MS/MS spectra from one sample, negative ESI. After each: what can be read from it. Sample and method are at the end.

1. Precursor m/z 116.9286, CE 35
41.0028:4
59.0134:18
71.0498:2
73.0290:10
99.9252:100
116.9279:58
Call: Unassigned. tR 4.2 min.

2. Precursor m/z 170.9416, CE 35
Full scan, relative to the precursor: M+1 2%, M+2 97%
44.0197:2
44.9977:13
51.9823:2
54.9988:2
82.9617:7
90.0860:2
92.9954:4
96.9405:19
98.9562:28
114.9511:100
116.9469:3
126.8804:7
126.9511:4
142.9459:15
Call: Likely inorganic or metal-containing ion. tR 4.2 min.

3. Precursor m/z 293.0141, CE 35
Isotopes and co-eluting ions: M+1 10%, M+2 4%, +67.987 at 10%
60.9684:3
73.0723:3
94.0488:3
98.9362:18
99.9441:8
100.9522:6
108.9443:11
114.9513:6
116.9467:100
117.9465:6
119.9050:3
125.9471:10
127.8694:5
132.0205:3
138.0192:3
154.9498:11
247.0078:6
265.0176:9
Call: Likely inorganic or metal-containing ion. tR 4.2 min.

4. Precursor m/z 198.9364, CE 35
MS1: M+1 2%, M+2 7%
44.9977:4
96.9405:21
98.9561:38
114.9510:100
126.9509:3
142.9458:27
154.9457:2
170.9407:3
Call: Likely inorganic or metal-containing ion. tR 4.2 min.

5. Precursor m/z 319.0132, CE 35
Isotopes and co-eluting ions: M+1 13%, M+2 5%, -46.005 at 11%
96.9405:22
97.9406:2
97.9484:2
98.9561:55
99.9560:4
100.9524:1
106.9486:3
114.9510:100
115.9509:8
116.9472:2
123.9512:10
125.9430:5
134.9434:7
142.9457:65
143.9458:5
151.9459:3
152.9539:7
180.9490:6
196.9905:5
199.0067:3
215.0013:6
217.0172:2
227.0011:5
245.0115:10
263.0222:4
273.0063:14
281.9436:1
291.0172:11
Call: Likely inorganic or metal-containing ion. tR 4.2 min.

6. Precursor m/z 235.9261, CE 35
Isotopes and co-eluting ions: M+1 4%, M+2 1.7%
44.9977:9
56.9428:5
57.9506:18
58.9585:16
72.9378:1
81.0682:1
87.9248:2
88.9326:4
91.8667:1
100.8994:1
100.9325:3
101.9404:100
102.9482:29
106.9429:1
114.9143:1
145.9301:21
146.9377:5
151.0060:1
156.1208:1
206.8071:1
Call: Likely inorganic or metal-containing ion. tR 4.2 min.

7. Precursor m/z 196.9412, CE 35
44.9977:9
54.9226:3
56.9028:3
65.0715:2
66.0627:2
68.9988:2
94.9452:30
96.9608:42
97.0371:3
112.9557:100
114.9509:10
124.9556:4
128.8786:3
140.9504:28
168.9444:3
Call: Likely inorganic or metal-containing ion. tR 4.2 min.

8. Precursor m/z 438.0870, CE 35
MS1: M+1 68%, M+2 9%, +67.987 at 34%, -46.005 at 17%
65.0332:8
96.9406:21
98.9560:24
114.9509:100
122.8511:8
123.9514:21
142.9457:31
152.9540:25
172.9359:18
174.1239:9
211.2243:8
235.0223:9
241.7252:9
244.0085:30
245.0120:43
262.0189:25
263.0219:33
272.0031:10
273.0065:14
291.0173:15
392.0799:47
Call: Mass differences fit CH2O2 to 392.0799. tR 4.2 min.

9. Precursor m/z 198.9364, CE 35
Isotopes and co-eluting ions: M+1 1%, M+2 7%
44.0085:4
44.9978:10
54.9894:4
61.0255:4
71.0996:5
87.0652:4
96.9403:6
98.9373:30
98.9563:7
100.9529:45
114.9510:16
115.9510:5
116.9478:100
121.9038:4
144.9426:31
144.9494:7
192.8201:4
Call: Likely inorganic or metal-containing ion. tR 4.2 min.

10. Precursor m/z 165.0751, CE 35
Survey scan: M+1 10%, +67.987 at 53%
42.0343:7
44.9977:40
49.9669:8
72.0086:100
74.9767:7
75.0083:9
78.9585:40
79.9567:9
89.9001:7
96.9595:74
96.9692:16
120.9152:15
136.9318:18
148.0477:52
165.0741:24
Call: Mass differences fit NH3 to 148.0477. The ion is C9H10NO2-. What was isolated is the M+1 isotope of that ion. tR 4.2 min.

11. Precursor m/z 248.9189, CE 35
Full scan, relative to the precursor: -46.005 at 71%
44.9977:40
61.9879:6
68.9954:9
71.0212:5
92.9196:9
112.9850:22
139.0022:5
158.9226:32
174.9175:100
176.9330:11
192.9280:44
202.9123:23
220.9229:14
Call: Likely inorganic or metal-containing ion. tR 4.2 min.

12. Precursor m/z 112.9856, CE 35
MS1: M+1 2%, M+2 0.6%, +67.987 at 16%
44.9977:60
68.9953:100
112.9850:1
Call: Mass differences fit CO2 to 68.9953. [M-H]- of C2HF3O2, probably Trifluoroacetic acid, O=C(O)C(F)(F)F. Likely class: Carboxylic acids and derivatives. tR 4.2 min.
Ranked candidates for C2HF3O2 [M-H]-: Trifluoroacetic acid, O=C(O)C(F)(F)F: 0.81; none of these: 0.19

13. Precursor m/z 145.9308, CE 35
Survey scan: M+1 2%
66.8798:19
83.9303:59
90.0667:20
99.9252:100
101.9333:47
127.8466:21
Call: Likely inorganic or metal-containing ion. tR 4.2 min.

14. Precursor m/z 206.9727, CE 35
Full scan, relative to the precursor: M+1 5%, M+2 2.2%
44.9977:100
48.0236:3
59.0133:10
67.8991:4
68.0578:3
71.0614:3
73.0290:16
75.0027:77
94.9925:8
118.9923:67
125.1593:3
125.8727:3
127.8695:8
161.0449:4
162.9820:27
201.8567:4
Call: Mass differences fit CO2 to 162.9820. tR 4.2 min.

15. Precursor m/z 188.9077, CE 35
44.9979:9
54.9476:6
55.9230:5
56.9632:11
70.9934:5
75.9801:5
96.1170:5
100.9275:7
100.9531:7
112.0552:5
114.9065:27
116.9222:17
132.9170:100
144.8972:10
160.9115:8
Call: Likely inorganic or metal-containing ion. tR 4.2 min.

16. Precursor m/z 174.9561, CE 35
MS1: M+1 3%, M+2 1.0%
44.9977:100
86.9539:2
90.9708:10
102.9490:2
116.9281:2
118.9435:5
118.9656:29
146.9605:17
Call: Likely inorganic or metal-containing ion. tR 4.2 min.

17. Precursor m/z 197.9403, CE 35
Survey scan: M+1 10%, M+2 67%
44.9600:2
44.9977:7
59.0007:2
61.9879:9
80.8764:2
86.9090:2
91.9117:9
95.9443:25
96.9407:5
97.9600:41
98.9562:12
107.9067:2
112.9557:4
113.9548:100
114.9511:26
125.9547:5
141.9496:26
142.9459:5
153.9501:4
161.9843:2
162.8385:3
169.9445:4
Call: Likely inorganic or metal-containing ion. tR 4.3 min.

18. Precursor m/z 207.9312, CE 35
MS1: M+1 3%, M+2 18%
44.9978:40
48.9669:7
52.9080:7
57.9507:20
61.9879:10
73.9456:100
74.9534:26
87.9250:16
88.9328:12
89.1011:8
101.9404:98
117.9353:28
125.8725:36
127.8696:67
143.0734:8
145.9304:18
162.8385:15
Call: Likely inorganic or metal-containing ion. tR 4.3 min.

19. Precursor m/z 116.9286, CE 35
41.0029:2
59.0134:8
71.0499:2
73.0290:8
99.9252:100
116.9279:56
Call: Not annotated. tR 4.3 min.

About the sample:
Source: Homo sapiens
Instrument: Thermo Orbitrap Fusion Lumos Tribrid
Study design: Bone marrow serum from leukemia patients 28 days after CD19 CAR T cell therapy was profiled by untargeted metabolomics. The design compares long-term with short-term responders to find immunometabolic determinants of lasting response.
Treatment: CD19 CAR T cell therapy
Material: bone marrow serum
Clinical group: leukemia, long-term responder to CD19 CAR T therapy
Method: reversed-phase negative
Time: day 28 after CAR T infusion
Project: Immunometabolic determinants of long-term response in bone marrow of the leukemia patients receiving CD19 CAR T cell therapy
